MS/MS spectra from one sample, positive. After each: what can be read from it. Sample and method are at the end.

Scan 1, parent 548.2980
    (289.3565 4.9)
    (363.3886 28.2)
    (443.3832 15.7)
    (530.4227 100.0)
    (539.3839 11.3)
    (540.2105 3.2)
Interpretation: Composition C26H47NO9P+; not identified further. A better scan would help confirm this. Some main peaks are unassigned, so the spectrum may be mixed. RT 14.5 min.

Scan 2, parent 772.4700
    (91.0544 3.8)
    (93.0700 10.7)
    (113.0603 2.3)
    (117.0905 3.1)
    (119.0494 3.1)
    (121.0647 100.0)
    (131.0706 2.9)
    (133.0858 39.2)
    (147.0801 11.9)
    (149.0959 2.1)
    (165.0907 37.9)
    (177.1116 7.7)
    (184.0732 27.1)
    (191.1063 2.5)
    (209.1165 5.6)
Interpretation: [M+NH4]+ of C36H66O16, probably OCCOCCOCCOCCOCCOCCOCCOCCOCCOCCOCCOCCOCCOCCOCCOc1ccccc1. Class: Phenol ethers. Estimated probability 0.72. RT 14.6 min.
Structure candidates for C36H66O16 [M+NH4]+, most likely first: OCCOCCOCCOCCOCCOCCOCCOCCOCCOCCOCCOCCOCCOCCOCCOc1ccccc1, p=0.72; none of these, p=0.28
Peak formulas, by exact mass: 209.1165 C12H17O3+ from *CCOCCOCCOc1ccccc1; 184.0732 C9H12O4+•; 177.1116 C8H17O4+ from *CCOCCOCCOCCO; 165.0907 C10H13O2+ from *CCOCCOc1ccccc1; 147.0801 C10H11O+; 133.0858 C6H13O3+ from *CCOCCOCCO; 121.0647 C8H9O+ from *CCOc1ccccc1; 93.0700 C7H9+

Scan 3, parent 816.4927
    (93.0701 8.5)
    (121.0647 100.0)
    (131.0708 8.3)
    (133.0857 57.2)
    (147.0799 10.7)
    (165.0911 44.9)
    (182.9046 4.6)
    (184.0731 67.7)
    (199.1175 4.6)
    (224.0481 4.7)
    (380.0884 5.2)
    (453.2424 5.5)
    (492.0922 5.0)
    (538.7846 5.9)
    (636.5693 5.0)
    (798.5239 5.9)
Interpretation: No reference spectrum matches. No confident formula. Low-mass fragments fit 131.0708 C6H11O3+, 93.0701 C7H9+. RT 14.6 min.

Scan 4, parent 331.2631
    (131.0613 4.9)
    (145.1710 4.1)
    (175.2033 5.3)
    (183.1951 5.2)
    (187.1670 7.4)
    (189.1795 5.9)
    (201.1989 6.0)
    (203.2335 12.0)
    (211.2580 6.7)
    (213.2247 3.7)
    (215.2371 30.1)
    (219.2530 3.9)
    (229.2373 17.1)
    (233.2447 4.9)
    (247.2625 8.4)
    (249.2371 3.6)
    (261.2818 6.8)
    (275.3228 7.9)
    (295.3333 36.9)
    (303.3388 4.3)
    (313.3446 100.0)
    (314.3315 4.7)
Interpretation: Composition C22H35O2+; not identified further. A better scan would help confirm this. Some main peaks are unassigned, so the spectrum may be mixed. RT 14.8 min.

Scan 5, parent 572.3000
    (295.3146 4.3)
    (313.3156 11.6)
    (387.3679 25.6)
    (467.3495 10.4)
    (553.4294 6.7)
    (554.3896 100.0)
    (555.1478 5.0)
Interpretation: Composition C28H47NO9P+; not identified further. A better scan would help confirm this. Some main peaks are unassigned, so the spectrum may be mixed. RT 14.9 min.

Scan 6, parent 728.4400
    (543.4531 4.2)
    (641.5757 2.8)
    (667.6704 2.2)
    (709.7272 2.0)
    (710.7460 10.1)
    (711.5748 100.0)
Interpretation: Best ion formula, uncertain: C34H66NO15+. A better scan would help confirm this. Some main peaks are unassigned, so the spectrum may be mixed. RT 14.9 min.

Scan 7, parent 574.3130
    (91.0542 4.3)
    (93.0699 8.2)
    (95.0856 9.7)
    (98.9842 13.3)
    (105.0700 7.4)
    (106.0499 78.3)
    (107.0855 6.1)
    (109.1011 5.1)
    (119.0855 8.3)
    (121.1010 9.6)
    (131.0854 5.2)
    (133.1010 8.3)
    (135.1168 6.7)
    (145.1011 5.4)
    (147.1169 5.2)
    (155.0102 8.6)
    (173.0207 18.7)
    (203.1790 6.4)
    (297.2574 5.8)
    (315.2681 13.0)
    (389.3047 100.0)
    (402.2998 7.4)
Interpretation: A weak lead: LPS 22:4, C28H48NO9P, [M+H]+. Estimated probability 0.64. RT 15.0 min.
Peak formulas, by exact mass: 402.2998 C25H40NO3+; 389.3047 C25H41O3+; 315.2681 C22H35O+; 297.2574 C22H33+; 203.1790 C15H23+; 173.0207 C3H10O6P+; 155.0102 C3H8O5P+; 147.1169 C11H15+; 145.1011 C11H13+; 135.1168 C10H15+; 133.1010 C10H13+; 131.0854 C10H11+; 121.1010 C9H13+; 119.0855 C9H11+; 109.1011 C8H13+; 107.0855 C8H11+; 106.0499 C3H8NO3+; 105.0700 C8H9+; 98.9842 H4O4P+; 95.0856 C7H11+; 93.0699 C7H9+; 91.0542 C7H7+

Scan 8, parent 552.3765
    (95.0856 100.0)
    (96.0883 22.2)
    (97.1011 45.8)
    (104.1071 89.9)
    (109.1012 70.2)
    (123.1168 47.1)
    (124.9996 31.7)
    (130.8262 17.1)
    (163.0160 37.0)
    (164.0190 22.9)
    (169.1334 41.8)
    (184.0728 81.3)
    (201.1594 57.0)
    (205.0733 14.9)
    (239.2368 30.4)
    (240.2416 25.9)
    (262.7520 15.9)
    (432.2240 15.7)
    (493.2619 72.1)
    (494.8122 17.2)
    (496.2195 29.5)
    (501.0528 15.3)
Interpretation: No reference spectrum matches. No confident formula. Low-mass fragments fit 123.1168 C9H15+, 109.1012 C8H13+, 104.1071 C5H14NO+, 97.1011 C7H13+, 95.0856 C7H11+. Commonly read as 104.1071 (choline), though other structures fit. RT 15.1 min.

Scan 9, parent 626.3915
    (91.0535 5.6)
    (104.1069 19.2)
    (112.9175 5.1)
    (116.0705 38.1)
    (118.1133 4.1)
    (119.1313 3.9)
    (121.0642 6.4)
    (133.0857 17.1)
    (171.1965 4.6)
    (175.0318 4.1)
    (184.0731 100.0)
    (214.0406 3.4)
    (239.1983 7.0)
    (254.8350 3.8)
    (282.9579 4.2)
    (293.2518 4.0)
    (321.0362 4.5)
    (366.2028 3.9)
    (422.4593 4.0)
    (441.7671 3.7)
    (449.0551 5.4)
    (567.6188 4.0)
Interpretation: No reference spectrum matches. No confident formula. Low-mass fragments fit 116.0705 C5H10NO2+, 104.1069 C5H14NO+. Commonly read as 104.1069 (choline), though other structures fit. RT 15.1 min.

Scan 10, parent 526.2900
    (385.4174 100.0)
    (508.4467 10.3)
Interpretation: Best ion formula, uncertain: C30H36N7O2+. Some main peaks are unassigned, so the spectrum may be mixed. RT 15.2 min.

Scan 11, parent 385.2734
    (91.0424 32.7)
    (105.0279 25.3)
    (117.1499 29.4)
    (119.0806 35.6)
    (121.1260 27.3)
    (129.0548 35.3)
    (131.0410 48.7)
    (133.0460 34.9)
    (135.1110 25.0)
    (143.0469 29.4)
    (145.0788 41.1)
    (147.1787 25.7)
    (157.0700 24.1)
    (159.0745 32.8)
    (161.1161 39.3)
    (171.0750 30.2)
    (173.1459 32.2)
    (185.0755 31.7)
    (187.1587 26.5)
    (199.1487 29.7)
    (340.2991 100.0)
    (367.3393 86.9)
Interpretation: Composition C25H37O3+; not identified further. A better scan would help confirm this. Some main peaks are unassigned, so the spectrum may be mixed. RT 15.3 min.

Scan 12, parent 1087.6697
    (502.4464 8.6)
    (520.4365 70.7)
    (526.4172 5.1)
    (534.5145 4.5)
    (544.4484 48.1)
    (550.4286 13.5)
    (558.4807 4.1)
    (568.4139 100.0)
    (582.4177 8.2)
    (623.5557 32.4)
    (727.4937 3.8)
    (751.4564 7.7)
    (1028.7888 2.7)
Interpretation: Best ion formula, uncertain: C56H101N2O14P2+. A better scan would help confirm this. Some main peaks are unassigned, so the spectrum may be mixed. RT 15.5 min.

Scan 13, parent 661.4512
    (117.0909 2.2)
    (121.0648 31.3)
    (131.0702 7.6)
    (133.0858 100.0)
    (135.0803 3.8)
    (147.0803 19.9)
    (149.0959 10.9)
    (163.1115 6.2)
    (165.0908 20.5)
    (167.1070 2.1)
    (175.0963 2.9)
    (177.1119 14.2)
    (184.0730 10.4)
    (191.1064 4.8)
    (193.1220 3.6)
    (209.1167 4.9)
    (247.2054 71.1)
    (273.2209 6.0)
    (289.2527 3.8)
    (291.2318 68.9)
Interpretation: Tentatively CCCCCCCCCc1ccc(OCCOCCOCCOCCOCCOCCOCCOCCOCCOCCO)cc1 or a related isomer (C35H64O11, [M+H]+). Estimated probability 0.52. RT 15.6 min.
Structure candidates for C35H64O11 [M+H]+, most likely first: CCCCCCCCCc1ccc(OCCOCCOCCOCCOCCOCCOCCOCCOCCOCCO)cc1, p=0.41; CCCCCCCCCc1ccccc1OCCOCCOCCOCCOCCOCCOCCOCCOCCOCCO, p=0.04; none of these, p=0.55
Peak formulas, by exact mass: 291.2318 C19H31O2+; 273.2209 C19H29O+; 247.2054 C17H27O+; 209.1167 C12H17O3+; 191.1064 C12H15O2+; 184.0730 C9H12O4+•; 177.1119 C8H17O4+; 165.0908 C10H13O2+; 163.1115 C11H15O+; 149.0959 C10H13O+; 147.0803 C10H11O+; 133.0858 C6H13O3+; 131.0702 C6H11O3+; 121.0648 C8H9O+

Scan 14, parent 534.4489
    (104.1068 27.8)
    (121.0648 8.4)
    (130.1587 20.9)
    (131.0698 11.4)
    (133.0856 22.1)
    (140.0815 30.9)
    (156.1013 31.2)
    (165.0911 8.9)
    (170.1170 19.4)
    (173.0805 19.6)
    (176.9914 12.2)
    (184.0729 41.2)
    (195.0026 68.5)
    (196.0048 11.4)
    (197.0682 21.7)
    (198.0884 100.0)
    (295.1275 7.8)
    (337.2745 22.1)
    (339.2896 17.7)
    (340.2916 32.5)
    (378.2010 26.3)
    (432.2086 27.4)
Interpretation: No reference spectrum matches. No confident formula. Low-mass fragments fit 130.1587 C8H20N+, 104.1068 C5H14NO+. Commonly read as 104.1068 (choline), though other structures fit. RT 15.8 min.

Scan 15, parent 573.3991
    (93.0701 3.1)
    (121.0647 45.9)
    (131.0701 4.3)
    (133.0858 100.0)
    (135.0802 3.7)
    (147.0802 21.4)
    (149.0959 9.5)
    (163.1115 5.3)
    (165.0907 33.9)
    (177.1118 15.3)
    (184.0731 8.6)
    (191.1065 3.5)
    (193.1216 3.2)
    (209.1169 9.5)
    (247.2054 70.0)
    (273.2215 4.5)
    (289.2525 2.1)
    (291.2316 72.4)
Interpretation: Tentatively CCCCCCCCCc1ccc(OCCOCCOCCOCCOCCOCCOCCOCCO)cc1 (C31H56O9, [M+H]+). Class: Phenol ethers. Estimated probability 0.54. RT 16.0 min.
Structure candidates for C31H56O9 [M+H]+, most likely first: CCCCCCCCCc1ccc(OCCOCCOCCOCCOCCOCCOCCOCCO)cc1, p=0.54; CCCCCCC(C)(C)c1ccc(OCCOCCOCCOCCOCCOCCOCCOCCO)cc1, p=0.03; CCC(C)CCC(CC)c1ccc(OCCOCCOCCOCCOCCOCCOCCOCCO)cc1, p=0.03; none of these, p=0.40
Peak formulas, by exact mass: 291.2316 C19H31O2+; 273.2215 C19H29O+; 247.2054 C17H27O+; 209.1169 C12H17O3+; 165.0907 C10H13O2+; 163.1115 C11H15O+; 149.0959 C10H13O+; 147.0802 C10H11O+; 131.0701 C6H11O3+; 121.0647 C8H9O+

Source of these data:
Source: Mus musculus; MERS coronavirus
MS platform: LTQ Orbitrap Velos
Study design: Lipidomics of lungs from hDPP4 transgenic mice infected with mouse-adapted icMERS-CoV at two doses, compared with mock-infected controls, sampled on days 2, 4 and 7. The study is part of a multi-omics compendium of host responses to viral infection.
Sample metadata: time: day 4; material: lung; method: lipidomics LC-MS/MS positive mode, LTQ Orbitrap Velos, HSS T3; strain: C57BL/6J-hDPP4; dose: 5x10^6 pfu; treatment: icMERS-CoV MA1 infection, 5x10^6 pfu
Data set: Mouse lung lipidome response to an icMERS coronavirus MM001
